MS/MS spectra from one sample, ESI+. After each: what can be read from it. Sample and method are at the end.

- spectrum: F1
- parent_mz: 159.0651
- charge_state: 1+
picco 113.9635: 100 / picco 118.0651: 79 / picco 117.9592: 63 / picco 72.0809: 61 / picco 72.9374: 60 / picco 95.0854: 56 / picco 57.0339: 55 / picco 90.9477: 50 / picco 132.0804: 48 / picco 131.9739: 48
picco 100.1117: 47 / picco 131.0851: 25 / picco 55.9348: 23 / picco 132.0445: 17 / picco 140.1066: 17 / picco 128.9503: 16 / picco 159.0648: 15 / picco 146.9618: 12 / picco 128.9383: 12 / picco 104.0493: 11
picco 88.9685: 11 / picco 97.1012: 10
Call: Tentative composition C7H11O4+. The call may need more than this one scan. Much of the strong signal is not assigned to this ion. Retention 1.6 min.

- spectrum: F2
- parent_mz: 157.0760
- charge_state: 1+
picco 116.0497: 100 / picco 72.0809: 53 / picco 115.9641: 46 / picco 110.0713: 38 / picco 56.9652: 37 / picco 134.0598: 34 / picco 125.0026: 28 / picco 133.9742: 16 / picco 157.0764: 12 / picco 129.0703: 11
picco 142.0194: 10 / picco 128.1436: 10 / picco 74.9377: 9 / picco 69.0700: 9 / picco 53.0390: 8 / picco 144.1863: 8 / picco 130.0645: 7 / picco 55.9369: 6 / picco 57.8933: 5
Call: Tentative composition C10H9N2+. Another ion of the same compound would help confirm this. Much of the strong signal is not assigned to this ion. Retention 1.7 min.

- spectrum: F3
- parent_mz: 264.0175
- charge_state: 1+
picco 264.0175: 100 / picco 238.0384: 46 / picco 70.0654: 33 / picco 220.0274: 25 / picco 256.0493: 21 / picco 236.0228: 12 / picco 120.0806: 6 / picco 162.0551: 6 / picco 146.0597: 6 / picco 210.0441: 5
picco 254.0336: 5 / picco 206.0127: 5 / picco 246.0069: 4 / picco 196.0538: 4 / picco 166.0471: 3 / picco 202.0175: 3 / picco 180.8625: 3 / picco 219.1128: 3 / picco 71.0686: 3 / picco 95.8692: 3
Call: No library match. No confident formula. Precursor loses CO to 236.0228, CO2 to 220.0274. Small ions: 70.0654 C4H8N+. Often a marker: 70.0654 (proline immonium); isomers are possible. Retention 1.6 min.

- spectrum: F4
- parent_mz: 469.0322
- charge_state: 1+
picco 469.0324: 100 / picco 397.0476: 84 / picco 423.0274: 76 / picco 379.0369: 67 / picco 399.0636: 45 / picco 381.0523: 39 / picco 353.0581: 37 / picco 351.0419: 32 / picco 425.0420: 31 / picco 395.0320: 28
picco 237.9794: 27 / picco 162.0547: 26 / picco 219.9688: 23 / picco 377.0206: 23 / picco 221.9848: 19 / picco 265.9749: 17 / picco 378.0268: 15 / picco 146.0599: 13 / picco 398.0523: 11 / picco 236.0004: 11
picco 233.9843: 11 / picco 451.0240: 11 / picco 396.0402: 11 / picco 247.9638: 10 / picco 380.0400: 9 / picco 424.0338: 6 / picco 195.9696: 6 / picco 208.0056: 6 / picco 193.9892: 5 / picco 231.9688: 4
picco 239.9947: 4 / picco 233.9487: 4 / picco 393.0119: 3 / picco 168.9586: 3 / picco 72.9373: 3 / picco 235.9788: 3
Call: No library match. Tentative formulas, best first: C18H11F2N2O11+ 0.17. Precursor loses CO2 to 425.0420, CH2O2 to 423.0274, C2H2O3 to 395.0320. Retention 1.7 min.

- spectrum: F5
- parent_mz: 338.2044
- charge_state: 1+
picco 338.2044: 100 [precursor] / picco 267.1673: 24 [C12H24N2NaO3+] / picco 112.0365: 20 [C3H7NNaO2+] / picco 164.0681: 13 [C7H11NNaO2+] / picco 100.0756: 5 [C5H10NO+] / picco 60.0559: 5 / picco 241.1149: 4 [C9H18N2NaO4+] / picco 282.0291: 3 / picco 264.0172: 3 / picco 130.0652: 2 [C9H8N+]
picco 84.0805: 2 [C5H10N+] / picco 86.0963: 2 [C5H12N+] / picco 108.0781: 2 [C5H11NNa+] / picco 138.0523: 2 [C5H9NNaO2+] / picco 136.0613: 2 [C4H10NO4+] / picco 154.0838: 2 [C6H13NNaO2+] / picco 66.0454: 2
Call: Tentative composition C15H29N3NaO4+. This scan alone may not settle the call. (p = 0.70). Retention 1.6 min.
Possible structures for C15H29N3O4 [M+Na]+ (probability): CC(C)C(N)C(=O)NC(C(=O)NC(C(=O)O)C(C)C)C(C)C 0.26; something else 0.74

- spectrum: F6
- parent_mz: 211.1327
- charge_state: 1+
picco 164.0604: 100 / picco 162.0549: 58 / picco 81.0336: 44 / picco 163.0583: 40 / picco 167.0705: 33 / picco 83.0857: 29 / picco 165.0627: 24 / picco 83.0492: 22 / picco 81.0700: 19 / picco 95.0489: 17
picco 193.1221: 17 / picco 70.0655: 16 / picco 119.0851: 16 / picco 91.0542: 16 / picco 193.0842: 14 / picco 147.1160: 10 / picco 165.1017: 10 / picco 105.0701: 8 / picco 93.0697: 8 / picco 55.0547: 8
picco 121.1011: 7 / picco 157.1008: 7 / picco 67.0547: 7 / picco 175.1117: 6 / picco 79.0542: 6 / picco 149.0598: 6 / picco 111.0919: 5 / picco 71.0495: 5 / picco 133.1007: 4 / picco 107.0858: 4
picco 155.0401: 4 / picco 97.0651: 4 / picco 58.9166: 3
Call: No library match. No confident formula. Precursor loses H2O to 193.1221, CH2O2 + H2O to 147.1160. Small ions: 121.1011 C9H13+, 119.0851 C9H11+, 105.0701 C8H9+, 95.0489 C6H7O+, 93.0697 C7H9+, 91.0542 C7H7+, 83.0857 C6H11+, 83.0492 C5H7O+, 81.0700 C6H9+, 81.0336 C5H5O+, 79.0542 C6H7+, 67.0547 C5H7+, 55.0547 C4H7+. Often a marker: 91.0542 (benzyl or tropylium); isomers are possible. Retention 1.6 min.

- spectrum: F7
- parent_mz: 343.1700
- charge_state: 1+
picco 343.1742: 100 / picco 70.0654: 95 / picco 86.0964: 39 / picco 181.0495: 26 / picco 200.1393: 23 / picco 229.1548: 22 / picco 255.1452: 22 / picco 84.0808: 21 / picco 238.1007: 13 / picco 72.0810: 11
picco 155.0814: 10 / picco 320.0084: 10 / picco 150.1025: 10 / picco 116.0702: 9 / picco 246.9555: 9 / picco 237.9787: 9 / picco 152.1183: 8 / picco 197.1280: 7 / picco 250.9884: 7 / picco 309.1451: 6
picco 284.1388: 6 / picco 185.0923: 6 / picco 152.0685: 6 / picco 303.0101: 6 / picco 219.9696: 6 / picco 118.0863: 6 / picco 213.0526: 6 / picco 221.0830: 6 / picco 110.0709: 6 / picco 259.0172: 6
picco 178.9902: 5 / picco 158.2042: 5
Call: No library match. No confident formula. Small ions: 155.0814 C7H11N2O2+, 152.1183 C8H14N3+, 150.1025 C8H12N3+, 118.0863 C5H12NO2+, 116.0702 C5H10NO2+, 110.0709 C5H8N3+, 86.0964 C5H12N+, 84.0808 C5H10N+, 72.0810 C4H10N+, 70.0654 C4H8N+. Often a marker: 86.0964 (leucine or isoleucine immonium), 84.0808 (lysine or pipecolate immonium), 70.0654 (proline immonium); isomers are possible. Retention 1.7 min.

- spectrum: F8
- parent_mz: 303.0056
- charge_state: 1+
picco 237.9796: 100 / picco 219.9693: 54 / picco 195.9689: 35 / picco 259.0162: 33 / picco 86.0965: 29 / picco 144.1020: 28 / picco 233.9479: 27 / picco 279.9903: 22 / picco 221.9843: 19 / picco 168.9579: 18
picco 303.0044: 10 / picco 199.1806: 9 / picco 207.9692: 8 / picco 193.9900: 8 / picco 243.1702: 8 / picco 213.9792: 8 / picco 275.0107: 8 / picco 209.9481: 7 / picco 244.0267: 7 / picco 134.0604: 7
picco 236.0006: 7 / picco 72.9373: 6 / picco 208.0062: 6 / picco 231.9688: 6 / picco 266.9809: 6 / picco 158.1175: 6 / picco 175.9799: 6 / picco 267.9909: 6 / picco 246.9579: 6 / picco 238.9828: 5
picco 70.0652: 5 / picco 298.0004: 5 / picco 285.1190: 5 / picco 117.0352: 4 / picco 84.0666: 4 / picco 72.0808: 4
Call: Likely inorganic or metal-containing ion. (p = 0.80). Retention 1.7 min.

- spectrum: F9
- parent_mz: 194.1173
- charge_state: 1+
picco 194.1174: 100 [precursor] / picco 135.0439: 68 [C8H7O2+] / picco 58.0655: 23 [C3H8N+] / picco 107.0491: 4 [C7H7O+] / picco 136.0474: 3 / picco 153.0544: 2
Call: [M]+ of C11H16NO2; a weak lead is (4-carboxyphenyl)methyl-trimethylazanium, C[N+](C)(C)Cc1ccc(C(=O)O)cc1 or something close to it. (p = 0.52). Retention 1.7 min.
Possible structures for C11H16NO2 [M]+ (probability): (4-carboxyphenyl)methyl-trimethylazanium, C[N+](C)(C)Cc1ccc(C(=O)O)cc1 0.35; (3-carboxyphenyl)methyl-trimethylazanium, C[N+](C)(C)Cc1cccc(C(=O)O)c1 0.06; something else 0.59

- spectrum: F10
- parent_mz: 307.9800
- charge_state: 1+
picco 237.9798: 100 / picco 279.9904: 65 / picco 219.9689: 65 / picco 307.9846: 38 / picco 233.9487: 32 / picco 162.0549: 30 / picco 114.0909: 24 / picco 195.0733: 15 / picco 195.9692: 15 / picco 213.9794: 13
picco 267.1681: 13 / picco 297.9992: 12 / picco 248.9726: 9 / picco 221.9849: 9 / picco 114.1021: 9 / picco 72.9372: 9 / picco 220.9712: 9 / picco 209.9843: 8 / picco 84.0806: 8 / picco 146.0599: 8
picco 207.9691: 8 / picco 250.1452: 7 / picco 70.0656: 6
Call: Likely inorganic or metal-containing ion. (p = 0.80). Retention 1.7 min.

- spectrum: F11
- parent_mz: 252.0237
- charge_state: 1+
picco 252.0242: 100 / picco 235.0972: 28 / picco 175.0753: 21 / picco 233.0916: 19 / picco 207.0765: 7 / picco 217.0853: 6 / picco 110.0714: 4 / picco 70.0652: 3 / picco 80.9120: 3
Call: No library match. No confident formula. Retention 1.8 min.

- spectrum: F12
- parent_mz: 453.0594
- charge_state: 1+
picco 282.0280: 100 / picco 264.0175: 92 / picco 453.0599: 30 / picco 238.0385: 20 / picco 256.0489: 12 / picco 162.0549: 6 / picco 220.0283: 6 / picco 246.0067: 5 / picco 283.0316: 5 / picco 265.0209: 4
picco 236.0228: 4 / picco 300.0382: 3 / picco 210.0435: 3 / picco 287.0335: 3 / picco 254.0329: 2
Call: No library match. Tentative formulas, best first: C18H17N2O10S+ 0.84. The first would be C18H16N2O10S as [M+H]+. Under C18H17N2O10S+: peaks explained: 282.0280 C8H12NO8S+, 264.0175 C8H10NO7S+, 246.0067 C8H8NO6S+, 236.0228 C7H10NO6S+, 220.0283 C7H10NO5S+, 162.0549 C9H8NO2+. Retention 1.7 min.

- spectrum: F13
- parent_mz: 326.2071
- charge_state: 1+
picco 70.0654: 100 [C4H8N+] / picco 229.1550: 44 [C11H21N2O3+] / picco 213.1231: 43 [C10H17N2O3+] / picco 308.0259: 28 / picco 86.0964: 25 [C5H12N+] / picco 261.0300: 18 / picco 211.1436: 18 [C11H19N2O2+] / picco 233.0368: 17 / picco 183.1492: 16 [C10H19N2O+] / picco 116.0706: 15 [C5H10NO2+]
picco 326.2067: 15 [precursor] / picco 72.0809: 7 [C4H10N+] / picco 260.0228: 5 / picco 126.0553: 5 [C6H8NO2+] / picco 232.0271: 5 / picco 231.9685: 4 / picco 286.0015: 4 / picco 307.9941: 4 / picco 56.9813: 3 / picco 57.9030: 3
Call: [M+H]+ of C16H27N3O4; a weak lead is Ile-Pro-Pro, CCC(C)C(N)C(=O)N1CCCC1C(=O)N1CCCC1C(=O)O or something close to it. Class: Polypeptides. (p = 0.50). Retention 1.6 min.
Possible structures for C16H27N3O4 [M+H]+ (probability): Ile-Pro-Pro, CCC(C)C(N)C(=O)N1CCCC1C(=O)N1CCCC1C(=O)O 0.27; Leu-Pro-Pro, CC(C)CC(N)C(=O)N1CCCC1C(=O)N1CCCC1C(=O)O 0.21; something else 0.52

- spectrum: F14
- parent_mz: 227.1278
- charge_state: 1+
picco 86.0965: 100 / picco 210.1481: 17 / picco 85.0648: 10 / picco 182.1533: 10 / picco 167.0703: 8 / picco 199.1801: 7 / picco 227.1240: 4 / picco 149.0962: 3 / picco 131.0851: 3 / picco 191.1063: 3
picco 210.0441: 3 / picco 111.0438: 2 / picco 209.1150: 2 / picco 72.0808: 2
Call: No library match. No confident formula. Small ions: 86.0965 C5H12N+, 85.0648 C5H9O+. Often a marker: 86.0965 (leucine or isoleucine immonium); isomers are possible. Retention 1.6 min.

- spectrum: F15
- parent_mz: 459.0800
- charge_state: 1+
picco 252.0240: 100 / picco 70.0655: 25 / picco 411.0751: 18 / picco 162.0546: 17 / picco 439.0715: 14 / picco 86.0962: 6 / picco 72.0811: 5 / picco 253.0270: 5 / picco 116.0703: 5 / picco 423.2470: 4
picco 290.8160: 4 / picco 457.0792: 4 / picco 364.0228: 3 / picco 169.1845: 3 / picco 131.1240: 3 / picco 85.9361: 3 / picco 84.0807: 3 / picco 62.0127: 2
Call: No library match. No confident formula. Small ions: 86.0962 C5H12N+, 72.0811 C4H10N+, 70.0655 C4H8N+. Often a marker: 70.0655 (proline immonium); isomers are possible. Retention 1.7 min.

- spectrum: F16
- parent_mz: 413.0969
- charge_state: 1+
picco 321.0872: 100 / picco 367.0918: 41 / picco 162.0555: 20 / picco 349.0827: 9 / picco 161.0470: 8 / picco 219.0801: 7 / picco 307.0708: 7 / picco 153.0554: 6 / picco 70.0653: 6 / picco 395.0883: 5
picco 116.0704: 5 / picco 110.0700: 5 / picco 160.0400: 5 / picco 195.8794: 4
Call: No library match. Tentative formulas, best first: C18H19F2N2O5S+ 0.23; C17H18FN2O9+ 0.18. Precursor loses CH2O2 to 367.0918. Small ions: 116.0704 C5H10NO2+, 70.0653 C4H8N+. Retention 1.7 min.

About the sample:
Sample origin: Homo sapiens
Mass spectrometer: Q Exactive
Study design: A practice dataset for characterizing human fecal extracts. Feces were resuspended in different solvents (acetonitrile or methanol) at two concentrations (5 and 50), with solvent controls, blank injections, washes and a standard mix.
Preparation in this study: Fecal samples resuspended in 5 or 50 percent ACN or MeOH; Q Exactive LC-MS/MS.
Extract: 5% acetonitrile
Material: feces
Title: Fecal characterization test dataset
Keywords: feces
Accession: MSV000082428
